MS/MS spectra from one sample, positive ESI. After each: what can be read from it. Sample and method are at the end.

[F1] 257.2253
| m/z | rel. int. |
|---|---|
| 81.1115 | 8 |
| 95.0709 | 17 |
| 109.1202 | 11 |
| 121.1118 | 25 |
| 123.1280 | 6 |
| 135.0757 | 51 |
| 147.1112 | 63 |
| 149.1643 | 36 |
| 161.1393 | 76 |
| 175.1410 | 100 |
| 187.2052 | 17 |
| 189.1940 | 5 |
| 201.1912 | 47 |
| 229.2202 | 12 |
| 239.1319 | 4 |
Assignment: Ion formula C19H29+; adduct and structure open. This scan alone may not settle the call. Much of the strong signal is not assigned to this ion. It comes off at 1770 s.

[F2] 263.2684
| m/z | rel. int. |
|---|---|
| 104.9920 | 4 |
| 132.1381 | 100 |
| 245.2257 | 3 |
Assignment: Tentative composition C14H35N2O2+. It comes off at 1744 s.
Peaks:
132.1381 C7H18NO+

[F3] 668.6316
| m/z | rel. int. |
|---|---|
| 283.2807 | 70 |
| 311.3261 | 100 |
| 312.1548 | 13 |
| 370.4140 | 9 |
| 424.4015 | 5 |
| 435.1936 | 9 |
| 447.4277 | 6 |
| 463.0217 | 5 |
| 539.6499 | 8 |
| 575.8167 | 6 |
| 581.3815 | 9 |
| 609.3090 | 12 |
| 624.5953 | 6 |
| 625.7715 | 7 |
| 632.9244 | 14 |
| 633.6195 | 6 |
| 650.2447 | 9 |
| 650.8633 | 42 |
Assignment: Tentative composition C45H82NO2+. This scan alone may not settle the call. It comes off at 1772 s.

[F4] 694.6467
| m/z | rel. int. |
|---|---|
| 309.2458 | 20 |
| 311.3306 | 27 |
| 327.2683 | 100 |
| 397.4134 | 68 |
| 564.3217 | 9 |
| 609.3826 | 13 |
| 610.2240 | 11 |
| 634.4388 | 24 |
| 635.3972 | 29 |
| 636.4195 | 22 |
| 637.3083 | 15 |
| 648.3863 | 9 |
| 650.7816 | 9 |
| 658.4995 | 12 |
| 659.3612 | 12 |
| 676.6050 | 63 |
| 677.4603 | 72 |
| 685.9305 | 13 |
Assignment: Tentative composition C47H84NO2+. It comes off at 1759 s.

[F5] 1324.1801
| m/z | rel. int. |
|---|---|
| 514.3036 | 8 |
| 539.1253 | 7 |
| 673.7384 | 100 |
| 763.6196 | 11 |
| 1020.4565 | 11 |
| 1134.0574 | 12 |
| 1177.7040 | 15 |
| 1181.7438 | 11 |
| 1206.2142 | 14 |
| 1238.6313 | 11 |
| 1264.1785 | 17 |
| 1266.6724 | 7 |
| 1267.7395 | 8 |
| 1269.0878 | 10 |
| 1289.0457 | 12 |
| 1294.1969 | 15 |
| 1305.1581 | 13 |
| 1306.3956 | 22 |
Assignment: Tentative composition C90H156NaO4+. This ion alone may not settle the call. It comes off at 1768 s.

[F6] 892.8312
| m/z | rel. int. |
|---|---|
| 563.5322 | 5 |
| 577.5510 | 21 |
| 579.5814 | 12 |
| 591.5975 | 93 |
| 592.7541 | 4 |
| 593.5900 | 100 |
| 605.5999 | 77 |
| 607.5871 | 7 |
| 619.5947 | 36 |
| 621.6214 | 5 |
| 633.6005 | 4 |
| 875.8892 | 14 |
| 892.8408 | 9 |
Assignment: Tentative composition C56H110NO6+. This scan alone may not settle the call. It comes off at 1761 s.

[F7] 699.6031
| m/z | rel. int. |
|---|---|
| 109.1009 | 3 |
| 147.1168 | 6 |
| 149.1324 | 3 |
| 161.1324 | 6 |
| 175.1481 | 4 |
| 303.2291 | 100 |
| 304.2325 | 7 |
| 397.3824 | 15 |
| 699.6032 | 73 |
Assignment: Likely SE 29:1/18:2, CCCCCC=CCC=CCCCCCCCC(=O)OC1CCC2(C)C(=CCC3C2CCC2(C)C(C(C)CCC(CC)C(C)C)CCC32)C1 or a close isomer (C47H80O2, [M+Na]+). Class: Steroids and steroid derivatives. It comes off at 1757 s.
Peaks:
699.6032 precursor
397.3824 C29H49+
303.2291 C18H32NaO2+
161.1324 C12H17+
147.1168 C11H15+
Ranked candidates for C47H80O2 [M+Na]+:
SE 29:1/18:2, CCCCCC=CCC=CCCCCCCCC(=O)OC1CCC2(C)C(=CCC3C2CCC2(C)C(C(C)CCC(CC)C(C)C)CCC32)C1 78%
not listed 22%

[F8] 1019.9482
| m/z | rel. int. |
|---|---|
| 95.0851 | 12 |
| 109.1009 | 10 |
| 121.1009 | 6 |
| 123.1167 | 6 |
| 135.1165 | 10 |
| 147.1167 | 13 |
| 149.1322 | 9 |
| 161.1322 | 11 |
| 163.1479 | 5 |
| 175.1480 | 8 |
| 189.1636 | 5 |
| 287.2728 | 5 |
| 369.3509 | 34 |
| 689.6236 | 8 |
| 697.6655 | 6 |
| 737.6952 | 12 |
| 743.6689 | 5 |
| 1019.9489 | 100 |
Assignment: Likely formula C72H122O2 ([M+H]+, ion C72H123O2+). This scan alone may not settle the call. It comes off at 1767 s.
Peaks:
1019.9489 precursor
743.6689 C52H87O2+
737.6952 C54H89+
697.6655 C51H85+
689.6236 C48H81O2+
369.3509 C27H45+
287.2728 C21H35+
189.1636 C14H21+
175.1480 C13H19+
163.1479 C12H19+
161.1322 C12H17+
149.1322 C11H17+
147.1167 C11H15+
135.1165 C10H15+
123.1167 C9H15+
121.1009 C9H13+
109.1009 C8H13+
95.0851 C7H11+
Ranked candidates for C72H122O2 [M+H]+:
CC(C)CCCC(C)C1CCC2C3CC=C4CC(CCCCCCCCC=CCCCCCCCC(=O)OC5CCC6(C)C(=CCC7C6CCC6(C)C(C(C)CCCC(C)C)CCC76)C5)CCC4(C)C3CCC12C 25%
not listed 75%

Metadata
Acquired on: LTQ Velos ETD
Sample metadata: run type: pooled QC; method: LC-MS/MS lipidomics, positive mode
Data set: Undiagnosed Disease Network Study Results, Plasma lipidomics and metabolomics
